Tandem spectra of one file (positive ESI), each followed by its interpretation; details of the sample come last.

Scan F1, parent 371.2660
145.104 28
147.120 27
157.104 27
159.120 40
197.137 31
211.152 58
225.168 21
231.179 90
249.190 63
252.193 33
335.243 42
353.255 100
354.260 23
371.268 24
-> Neutral losses: H2O to 353.255, 2 H2O to 335.243. tR 4.5 min.

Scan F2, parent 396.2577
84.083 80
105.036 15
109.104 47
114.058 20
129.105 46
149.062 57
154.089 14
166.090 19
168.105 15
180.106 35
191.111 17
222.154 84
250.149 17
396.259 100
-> Unknown. tR 4.5 min.

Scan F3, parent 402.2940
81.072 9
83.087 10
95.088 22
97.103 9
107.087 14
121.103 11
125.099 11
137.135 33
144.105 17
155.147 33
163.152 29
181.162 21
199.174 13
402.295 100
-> Small ions: 121.103 C9H13+, 107.087 C8H11+, 97.103 C7H13+, 83.087 C6H11+, 81.072 C6H9+. tR 4.6 min.

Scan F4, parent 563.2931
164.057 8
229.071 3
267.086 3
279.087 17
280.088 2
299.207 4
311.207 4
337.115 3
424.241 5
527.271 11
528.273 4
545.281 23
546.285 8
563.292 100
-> Neutral losses: H2O to 545.281, 2 H2O to 527.271. tR 4.3 min.

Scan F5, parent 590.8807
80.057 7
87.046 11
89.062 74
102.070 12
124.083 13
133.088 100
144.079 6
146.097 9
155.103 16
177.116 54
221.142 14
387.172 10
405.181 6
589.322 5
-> Small ions: 89.062 C4H9O2+, 87.046 C4H7O2+. tR 4.1 min.

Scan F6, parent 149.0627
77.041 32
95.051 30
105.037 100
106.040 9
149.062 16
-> Formula candidates: C6H13O2S+ 0.79. If C6H13O2S+: fragment formulas: 105.037 C4H9OS+, 95.051 C6H7O+, 77.041 C3H9S+. tR 4.0 min.

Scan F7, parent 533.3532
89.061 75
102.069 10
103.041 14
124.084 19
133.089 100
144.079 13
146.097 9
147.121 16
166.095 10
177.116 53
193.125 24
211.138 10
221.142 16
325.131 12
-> Small ions: 89.061 C4H9O2+. tR 4.0 min.

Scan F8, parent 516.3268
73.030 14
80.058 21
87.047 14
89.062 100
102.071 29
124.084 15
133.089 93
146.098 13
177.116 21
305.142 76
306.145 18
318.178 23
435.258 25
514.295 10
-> Small ions: 73.030 C3H5O2+. tR 4.0 min.

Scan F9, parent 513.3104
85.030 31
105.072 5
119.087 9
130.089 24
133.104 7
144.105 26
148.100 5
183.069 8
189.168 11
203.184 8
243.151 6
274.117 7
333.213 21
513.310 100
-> Small ions: 85.030 C4H5O2+. tR 4.7 min.

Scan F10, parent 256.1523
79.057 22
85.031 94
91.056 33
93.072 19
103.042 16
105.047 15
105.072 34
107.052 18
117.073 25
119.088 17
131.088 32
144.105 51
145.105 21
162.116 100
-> Ion formula probably C13H22NO4+. This scan alone may not settle the call. Some main peaks are unassigned, so the spectrum may be mixed. tR 4.4 min.

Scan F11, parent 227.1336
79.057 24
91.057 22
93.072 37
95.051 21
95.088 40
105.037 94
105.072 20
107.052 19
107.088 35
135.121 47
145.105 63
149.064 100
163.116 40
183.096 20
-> Neutral losses: CH2O2 + H2O to 163.116. Small ions: 93.072 C7H9+. tR 4.2 min.

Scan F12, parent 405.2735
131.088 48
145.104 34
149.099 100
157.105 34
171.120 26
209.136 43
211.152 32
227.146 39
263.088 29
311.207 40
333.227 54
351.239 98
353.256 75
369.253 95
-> Ion formula probably C23H37N2O4+. Some main peaks are unassigned, so the spectrum may be mixed. tR 4.5 min.

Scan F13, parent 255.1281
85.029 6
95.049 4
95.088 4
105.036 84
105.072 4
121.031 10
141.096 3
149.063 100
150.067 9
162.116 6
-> Formula candidates: C11H19N4OS+ 0.08. tR 3.9 min.

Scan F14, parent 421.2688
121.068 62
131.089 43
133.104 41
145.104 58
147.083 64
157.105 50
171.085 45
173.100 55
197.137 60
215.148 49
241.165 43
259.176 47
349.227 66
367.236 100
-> Neutral losses: 3 H2O to 367.236. tR 4.3 min.

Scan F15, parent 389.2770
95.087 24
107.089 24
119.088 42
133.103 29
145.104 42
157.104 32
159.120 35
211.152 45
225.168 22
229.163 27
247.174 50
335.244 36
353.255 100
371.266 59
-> Neutral losses: H2O to 371.266, 2 H2O to 353.255, 3 H2O to 335.244. Small ions: 95.087 C7H11+. tR 4.6 min.

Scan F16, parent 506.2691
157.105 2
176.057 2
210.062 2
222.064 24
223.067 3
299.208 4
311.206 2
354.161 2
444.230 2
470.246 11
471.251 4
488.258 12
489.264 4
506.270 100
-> Formula candidates: C26H40N3O5S+ 0.16. Neutral losses: H2O to 488.258, 2 H2O to 470.246. tR 4.3 min.

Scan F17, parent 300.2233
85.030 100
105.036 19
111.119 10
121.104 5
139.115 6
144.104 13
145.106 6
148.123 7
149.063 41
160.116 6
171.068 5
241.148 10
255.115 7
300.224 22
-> Small ions: 85.030 C4H5O2+. tR 4.0 min.

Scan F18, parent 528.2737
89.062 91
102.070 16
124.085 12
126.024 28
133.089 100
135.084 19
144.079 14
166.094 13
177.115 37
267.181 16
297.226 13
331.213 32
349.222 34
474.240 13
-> Neutral losses: 3 H2O to 474.240. Small ions: 89.062 C4H9O2+. tR 4.0 min.

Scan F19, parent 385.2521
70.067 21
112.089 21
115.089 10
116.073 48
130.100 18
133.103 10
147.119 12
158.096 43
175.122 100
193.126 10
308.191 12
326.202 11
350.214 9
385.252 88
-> Ion formula probably C17H33N6O4+. This scan alone may not settle the call. tR 4.1 min.
Peak assignments: 133.103 C10H13+; 158.096 C11H12N+; 175.122 C11H15N2+; 385.252 precursor

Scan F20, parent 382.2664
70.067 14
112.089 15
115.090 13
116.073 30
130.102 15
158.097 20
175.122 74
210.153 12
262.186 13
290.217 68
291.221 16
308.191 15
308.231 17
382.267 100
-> Small ions: 116.073 C5H10NO2+, 70.067 C4H8N+. tR 4.1 min.

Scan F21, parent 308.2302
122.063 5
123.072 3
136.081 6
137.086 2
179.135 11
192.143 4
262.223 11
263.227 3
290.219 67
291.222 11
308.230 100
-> Neutral losses: H2O to 290.219, CH2O2 to 262.223. tR 4.3 min.

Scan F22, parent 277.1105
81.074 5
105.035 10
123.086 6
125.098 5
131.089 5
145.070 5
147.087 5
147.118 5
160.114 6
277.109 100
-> Ion formula probably C15H17O5+. This scan alone may not settle the call. tR 3.9 min.

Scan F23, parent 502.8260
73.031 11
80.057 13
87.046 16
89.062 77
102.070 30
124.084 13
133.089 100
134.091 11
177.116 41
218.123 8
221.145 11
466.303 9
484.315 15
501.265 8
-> Small ions: 89.062 C4H9O2+, 87.046 C4H7O2+. tR 3.9 min.

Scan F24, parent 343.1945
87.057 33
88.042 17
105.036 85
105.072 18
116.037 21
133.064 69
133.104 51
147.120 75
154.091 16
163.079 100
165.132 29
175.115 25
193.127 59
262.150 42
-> Small ions: 87.057 C3H7N2O+. tR 4.4 min.

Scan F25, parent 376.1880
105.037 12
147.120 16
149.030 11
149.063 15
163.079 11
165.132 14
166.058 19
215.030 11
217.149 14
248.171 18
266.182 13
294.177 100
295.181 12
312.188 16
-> Not annotated. tR 4.5 min.

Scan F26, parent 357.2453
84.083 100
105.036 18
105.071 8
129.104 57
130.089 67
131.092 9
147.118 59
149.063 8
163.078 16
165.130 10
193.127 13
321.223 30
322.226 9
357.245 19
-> Neutral losses: 2 H2O to 321.223. Small ions: 84.083 C5H10N+. tR 4.1 min.

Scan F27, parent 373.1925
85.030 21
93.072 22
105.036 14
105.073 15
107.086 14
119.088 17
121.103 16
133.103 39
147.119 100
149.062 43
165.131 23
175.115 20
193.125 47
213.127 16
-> Small ions: 121.103 C9H13+, 107.086 C8H11+, 85.030 C4H5O2+. tR 3.9 min.

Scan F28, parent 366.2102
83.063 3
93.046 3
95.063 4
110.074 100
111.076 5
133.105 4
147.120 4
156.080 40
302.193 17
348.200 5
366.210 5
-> Formula candidates: C20H32NO3S+ 0.75. If C20H32NO3S+: fragment formulas: 348.200 C20H30NO2S+, 302.193 C19H28NS+, 156.080 C11H10N+. Neutral losses: CH2O2 + H2O to 302.193. tR 4.0 min.

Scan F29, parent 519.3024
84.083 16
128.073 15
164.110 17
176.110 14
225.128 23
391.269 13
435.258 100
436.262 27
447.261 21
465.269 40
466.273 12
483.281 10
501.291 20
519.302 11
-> Neutral losses: H2O to 501.291, 2 H2O to 483.281, 3 H2O to 465.269. tR 4.1 min.

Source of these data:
Organism or sample type: Homo sapiens
Acquired on: maXis
Preparation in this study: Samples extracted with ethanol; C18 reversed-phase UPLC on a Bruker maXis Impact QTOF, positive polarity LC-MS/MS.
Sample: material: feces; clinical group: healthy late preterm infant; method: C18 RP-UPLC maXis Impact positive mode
